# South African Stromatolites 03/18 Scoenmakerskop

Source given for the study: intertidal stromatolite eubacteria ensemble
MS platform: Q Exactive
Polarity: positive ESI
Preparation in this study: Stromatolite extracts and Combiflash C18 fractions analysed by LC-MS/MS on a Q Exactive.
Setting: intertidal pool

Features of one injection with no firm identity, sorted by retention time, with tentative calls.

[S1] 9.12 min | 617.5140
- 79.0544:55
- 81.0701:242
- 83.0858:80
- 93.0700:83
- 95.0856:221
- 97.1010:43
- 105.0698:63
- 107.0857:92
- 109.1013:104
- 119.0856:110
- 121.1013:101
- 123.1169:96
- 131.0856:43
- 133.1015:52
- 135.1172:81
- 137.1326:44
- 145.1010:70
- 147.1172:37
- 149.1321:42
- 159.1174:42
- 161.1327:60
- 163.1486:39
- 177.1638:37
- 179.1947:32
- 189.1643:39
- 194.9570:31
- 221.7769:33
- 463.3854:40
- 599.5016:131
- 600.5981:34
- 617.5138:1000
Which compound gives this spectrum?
Best ion formula, uncertain: C39H69O5+. Confidence 0.70.
Peak formulas, by exact mass: m/z 79.0544 C6H7+ | m/z 81.0701 C6H9+ | m/z 83.0858 C6H11+ | m/z 93.0700 C7H9+ | m/z 95.0856 C7H11+ | m/z 97.1010 C7H13+ | m/z 105.0698 C8H9+ | m/z 107.0857 C8H11+ | m/z 109.1013 C8H13+ | m/z 119.0856 C9H11+ | m/z 121.1013 C9H13+ | m/z 123.1169 C9H15+ | m/z 131.0856 C10H11+ | m/z 133.1015 C10H13+ | m/z 135.1172 C10H15+ | m/z 137.1326 C10H17+ | m/z 145.1010 C11H13+ | m/z 147.1172 C11H15+ | m/z 149.1321 C11H17+ | m/z 159.1174 C12H15+ | m/z 161.1327 C12H17+ | m/z 163.1486 C12H19+ | m/z 177.1638 C13H21+ | m/z 189.1643 C14H21+ | m/z 617.5138 C39H69O5+ precursor

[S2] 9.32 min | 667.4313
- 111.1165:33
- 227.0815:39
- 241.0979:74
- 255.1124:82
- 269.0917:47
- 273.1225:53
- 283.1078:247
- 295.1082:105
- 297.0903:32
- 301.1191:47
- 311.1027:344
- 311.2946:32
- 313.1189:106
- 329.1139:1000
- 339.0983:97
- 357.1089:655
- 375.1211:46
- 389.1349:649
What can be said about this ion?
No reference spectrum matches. Ranked ion formulas (unconfirmed): C39H59N2O7+, score 0.10.

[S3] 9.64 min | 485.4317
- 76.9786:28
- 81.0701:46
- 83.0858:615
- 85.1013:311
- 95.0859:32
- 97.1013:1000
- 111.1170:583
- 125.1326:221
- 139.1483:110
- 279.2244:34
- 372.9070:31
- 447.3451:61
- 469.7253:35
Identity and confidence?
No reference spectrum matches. No confident formula. By mass alone: 139.1483 C10H19+, 125.1326 C9H17+, 111.1170 C8H15+, 97.1013 C7H13+, 85.1013 C6H13+, 83.0858 C6H11+.

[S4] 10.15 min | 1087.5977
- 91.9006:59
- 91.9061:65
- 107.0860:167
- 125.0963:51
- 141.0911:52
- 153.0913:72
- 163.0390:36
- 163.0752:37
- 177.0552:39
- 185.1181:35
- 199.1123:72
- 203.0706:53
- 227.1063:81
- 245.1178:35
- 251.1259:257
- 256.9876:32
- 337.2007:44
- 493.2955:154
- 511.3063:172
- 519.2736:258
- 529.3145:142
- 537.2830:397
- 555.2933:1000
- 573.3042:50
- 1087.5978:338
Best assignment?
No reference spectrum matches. No confident formula. By mass alone: 141.0911 C8H13O2+, 125.0963 C8H13O+, 107.0860 C8H11+.

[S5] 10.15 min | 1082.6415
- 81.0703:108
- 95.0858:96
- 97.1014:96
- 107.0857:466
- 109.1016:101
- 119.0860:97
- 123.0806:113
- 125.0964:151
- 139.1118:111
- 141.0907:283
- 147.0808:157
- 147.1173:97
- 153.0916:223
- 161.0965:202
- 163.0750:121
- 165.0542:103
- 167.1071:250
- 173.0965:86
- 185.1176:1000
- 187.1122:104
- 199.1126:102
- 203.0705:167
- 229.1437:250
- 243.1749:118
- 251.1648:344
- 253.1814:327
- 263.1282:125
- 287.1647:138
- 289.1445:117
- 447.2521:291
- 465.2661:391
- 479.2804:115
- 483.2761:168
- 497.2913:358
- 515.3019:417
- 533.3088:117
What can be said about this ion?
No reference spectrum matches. No confident formula. By mass alone: 167.1071 C10H15O2+, 153.0916 C9H13O2+, 147.1173 C11H15+, 139.1118 C9H15O+, 125.0964 C8H13O+, 123.0806 C8H11O+, 119.0860 C9H11+, 109.1016 C8H13+, 107.0857 C8H11+, 97.1014 C7H13+, 95.0858 C7H11+, 81.0703 C6H9+.

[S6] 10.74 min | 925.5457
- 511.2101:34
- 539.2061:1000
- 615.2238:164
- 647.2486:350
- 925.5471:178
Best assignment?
Best ion formula, uncertain: C55H74N4NaO7+. Another ion of the same compound would help confirm this. Confidence 0.63.

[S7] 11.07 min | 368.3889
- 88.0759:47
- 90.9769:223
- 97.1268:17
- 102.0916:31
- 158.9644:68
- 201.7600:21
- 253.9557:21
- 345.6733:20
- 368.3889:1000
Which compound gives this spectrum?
Best ion formula, uncertain: C24H50NO+.
